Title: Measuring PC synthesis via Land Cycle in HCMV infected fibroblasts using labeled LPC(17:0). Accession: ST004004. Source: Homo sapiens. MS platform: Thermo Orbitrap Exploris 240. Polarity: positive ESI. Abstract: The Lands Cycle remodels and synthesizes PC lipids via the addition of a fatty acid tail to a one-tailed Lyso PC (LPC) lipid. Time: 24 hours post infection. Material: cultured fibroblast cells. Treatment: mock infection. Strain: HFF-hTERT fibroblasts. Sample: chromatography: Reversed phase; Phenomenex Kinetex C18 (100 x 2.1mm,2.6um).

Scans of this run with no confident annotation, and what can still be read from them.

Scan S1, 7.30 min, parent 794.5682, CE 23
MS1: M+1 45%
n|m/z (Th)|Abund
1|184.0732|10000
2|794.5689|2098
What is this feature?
C45H81NO8P+; most likely C45H80NO8P as [M+H]+. No structure assigned. Likely class: Glycerophospholipids. Estimated probability 0.81.
Fragment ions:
  184.0732 C5H15NO4P+
  794.5689 C45H81NO8P+ precursor

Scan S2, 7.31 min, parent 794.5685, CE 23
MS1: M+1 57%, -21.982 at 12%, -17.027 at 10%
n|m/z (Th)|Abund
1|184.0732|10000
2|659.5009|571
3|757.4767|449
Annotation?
Tentative composition C45H81NO8P+. Estimated probability 0.85.
Fragment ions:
  184.0732 C5H15NO4P+
  659.5009 C37H72O7P+ loss of C8H9NO

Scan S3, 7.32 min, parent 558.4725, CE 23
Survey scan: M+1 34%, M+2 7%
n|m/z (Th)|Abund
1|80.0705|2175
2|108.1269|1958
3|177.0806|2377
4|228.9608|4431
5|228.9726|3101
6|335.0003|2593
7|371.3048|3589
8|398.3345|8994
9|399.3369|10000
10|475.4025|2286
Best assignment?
Tentative composition C32H64NO6+. A better scan would help confirm this. Some main peaks are unassigned, so the spectrum may be mixed.

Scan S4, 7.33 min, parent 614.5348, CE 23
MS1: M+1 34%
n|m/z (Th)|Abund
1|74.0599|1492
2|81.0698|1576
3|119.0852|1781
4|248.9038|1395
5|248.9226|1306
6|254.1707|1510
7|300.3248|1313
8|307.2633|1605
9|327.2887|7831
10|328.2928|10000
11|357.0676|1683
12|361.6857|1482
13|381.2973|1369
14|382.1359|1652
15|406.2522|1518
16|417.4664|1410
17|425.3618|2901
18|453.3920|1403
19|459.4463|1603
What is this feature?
Tentative composition C36H72NO6+.

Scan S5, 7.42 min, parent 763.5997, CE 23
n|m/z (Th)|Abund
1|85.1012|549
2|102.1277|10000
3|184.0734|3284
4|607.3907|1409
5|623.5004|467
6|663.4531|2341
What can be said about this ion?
Unassigned. The spectrum may be mixed.

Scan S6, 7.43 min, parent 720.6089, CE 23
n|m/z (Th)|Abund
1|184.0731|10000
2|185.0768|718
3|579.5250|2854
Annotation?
Lipid SM 35:0;O2 (C40H83N2O6P, [M+H]+); chains and positions are not fixed. What was isolated is the M+1 isotope of that ion. Estimated probability 0.92. The spectrum may be mixed.

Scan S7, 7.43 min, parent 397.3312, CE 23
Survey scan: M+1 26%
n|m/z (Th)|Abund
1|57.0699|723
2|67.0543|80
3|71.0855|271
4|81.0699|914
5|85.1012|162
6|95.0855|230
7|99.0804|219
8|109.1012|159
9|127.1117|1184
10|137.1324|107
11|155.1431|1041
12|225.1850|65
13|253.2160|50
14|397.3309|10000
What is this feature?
The ion is C24H45O4+. Likely class: Fatty Acyls. Estimated probability 0.99.
Possible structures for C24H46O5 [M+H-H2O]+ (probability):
  [2-(hydroxymethyl)-2-(octanoyloxymethyl)butyl] decanoate, CCCCCCCCCC(=O)OCC(CC)(CO)COC(=O)CCCCCCC 0.18
  not listed 0.82
Fragment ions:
  57.0699 C4H9+
  67.0543 C5H7+
  71.0855 C5H11+
  81.0699 C6H9+
  85.1012 C6H13+
  95.0855 C7H11+
  99.0804 C6H11O+
  109.1012 C8H13+
  127.1117 C8H15O+
  137.1324 C10H17+
  155.1431 C10H19O+
  225.1850 C14H25O2+ loss of C10H20O2
  253.2160 C16H29O2+ loss of C8H16O2
  397.3309 C24H45O4+ precursor

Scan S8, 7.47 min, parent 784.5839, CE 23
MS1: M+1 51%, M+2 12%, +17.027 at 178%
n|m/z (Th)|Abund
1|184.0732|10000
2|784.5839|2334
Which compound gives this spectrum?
C44H83NO8P+; most likely C44H82NO8P as [M+H]+. No structure assigned. A better scan would help confirm this. Estimated probability 0.85.
Fragment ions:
  184.0732 C5H15NO4P+
  784.5839 C44H83NO8P+ precursor

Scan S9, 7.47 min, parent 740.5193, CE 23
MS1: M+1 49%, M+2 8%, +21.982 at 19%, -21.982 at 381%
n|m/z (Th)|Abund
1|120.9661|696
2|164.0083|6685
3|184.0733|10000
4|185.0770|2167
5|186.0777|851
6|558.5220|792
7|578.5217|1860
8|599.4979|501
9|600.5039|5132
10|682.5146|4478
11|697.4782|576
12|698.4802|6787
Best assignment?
Tentative composition C39H76NNaO8P+. Likely class: Glycerophospholipids. Estimated probability 0.68.
Fragment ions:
  164.0083 C2H8NNaO4P+
  558.5220 C35H69NNaO2+ loss of C4H7O6P
  697.4782 C37H71NaO8P+ loss of C2H5N

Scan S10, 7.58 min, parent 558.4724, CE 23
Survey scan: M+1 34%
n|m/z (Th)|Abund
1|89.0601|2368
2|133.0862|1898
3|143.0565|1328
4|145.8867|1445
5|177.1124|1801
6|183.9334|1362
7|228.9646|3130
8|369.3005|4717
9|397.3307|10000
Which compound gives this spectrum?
Tentative composition C32H64NO6+.
Fragment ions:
  369.3005 C22H41O4+ loss of C10H23NO2
  397.3307 C24H45O4+ loss of C8H19NO2

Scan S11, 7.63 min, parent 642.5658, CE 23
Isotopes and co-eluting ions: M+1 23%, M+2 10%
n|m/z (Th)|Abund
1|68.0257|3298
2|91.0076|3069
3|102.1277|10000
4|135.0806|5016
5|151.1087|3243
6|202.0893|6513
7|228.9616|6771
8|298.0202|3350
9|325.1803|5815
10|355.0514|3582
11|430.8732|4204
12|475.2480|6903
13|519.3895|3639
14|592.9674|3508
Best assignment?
The ion is C38H76NO6+. A better scan would help confirm this. Some main peaks are unassigned, so the spectrum may be mixed.

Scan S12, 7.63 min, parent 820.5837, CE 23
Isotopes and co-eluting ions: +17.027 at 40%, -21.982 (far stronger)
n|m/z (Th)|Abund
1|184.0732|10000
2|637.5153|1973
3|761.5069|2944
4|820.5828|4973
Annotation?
Tentative composition C47H83NO8P+. The call may need more than this one scan. Estimated probability 0.61.
Fragment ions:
  184.0732 C5H15NO4P+
  637.5153 C35H74O7P+ loss of C12H9NO
  820.5828 C47H83NO8P+ precursor

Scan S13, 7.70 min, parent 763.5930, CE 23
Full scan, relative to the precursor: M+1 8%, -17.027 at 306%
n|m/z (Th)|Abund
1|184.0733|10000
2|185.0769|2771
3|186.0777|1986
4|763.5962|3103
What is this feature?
Tentative composition C41H84N2O8P+. Estimated probability 0.68.
Fragment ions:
  184.0733 C5H15NO4P+
  763.5962 C41H84N2O8P+ precursor

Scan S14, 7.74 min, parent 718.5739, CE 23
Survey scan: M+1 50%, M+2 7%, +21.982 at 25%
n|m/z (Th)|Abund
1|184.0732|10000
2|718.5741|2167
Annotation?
Likely the lipid PC O-32:1 (C40H80NO7P, [M+H]+). Estimated probability 0.87.
Fragment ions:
  184.0732 C5H15NO4P+
  718.5741 C40H81NO7P+ precursor

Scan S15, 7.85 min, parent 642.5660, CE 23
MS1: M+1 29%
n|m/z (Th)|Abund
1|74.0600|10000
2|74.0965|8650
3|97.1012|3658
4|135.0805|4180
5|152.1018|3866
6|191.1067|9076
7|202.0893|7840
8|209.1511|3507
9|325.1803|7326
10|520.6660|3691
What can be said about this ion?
Tentative composition C38H76NO6+. A better scan would help confirm this. Estimated probability 0.80.
Fragment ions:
  97.1012 C7H13+
  135.0805 C9H11O+
  191.1067 C12H15O2+

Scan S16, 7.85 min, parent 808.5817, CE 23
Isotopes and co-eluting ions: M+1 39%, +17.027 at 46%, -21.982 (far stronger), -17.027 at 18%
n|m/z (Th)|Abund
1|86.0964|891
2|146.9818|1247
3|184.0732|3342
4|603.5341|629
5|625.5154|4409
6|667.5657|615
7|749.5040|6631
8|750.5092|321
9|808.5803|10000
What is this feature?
Tentative composition C44H84NNaO8P+. Estimated probability 0.77.
Fragment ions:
  86.0964 C5H12N+
  146.9818 C2H5NaO4P+
  603.5341 C39H71O4+
  808.5803 C44H84NNaO8P+ precursor

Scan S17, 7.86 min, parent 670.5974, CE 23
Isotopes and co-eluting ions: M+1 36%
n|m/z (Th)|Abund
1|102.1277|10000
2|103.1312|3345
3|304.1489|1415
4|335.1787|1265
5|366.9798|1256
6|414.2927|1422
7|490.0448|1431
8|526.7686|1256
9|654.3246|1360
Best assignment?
Tentative composition C40H80NO6+. Some main peaks are unassigned, so the spectrum may be mixed.

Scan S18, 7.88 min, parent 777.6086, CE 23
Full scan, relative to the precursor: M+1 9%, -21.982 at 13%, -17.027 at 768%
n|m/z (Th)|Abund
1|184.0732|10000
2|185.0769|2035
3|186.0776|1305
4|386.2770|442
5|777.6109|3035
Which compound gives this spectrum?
A weak lead: PC 34:1, C42H82NO8P, [M+NH4]+. This ion alone may not settle the call. Estimated probability 0.51.
Fragment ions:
  184.0732 C5H15NO4P+
  777.6109 C42H86N2O8P+ precursor

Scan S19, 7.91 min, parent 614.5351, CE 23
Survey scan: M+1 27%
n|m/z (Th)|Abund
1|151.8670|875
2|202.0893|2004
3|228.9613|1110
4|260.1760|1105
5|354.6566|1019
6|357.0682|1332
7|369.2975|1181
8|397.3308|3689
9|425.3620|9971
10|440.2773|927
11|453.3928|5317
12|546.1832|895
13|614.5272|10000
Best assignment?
Candidate ion formulas, none certain: C36H72NO6+ (43% of fragment height). Assuming C36H72NO6+: fragments: 453.3928 C28H53O4+, 425.3620 C26H49O4+, 397.3308 C24H45O4+.
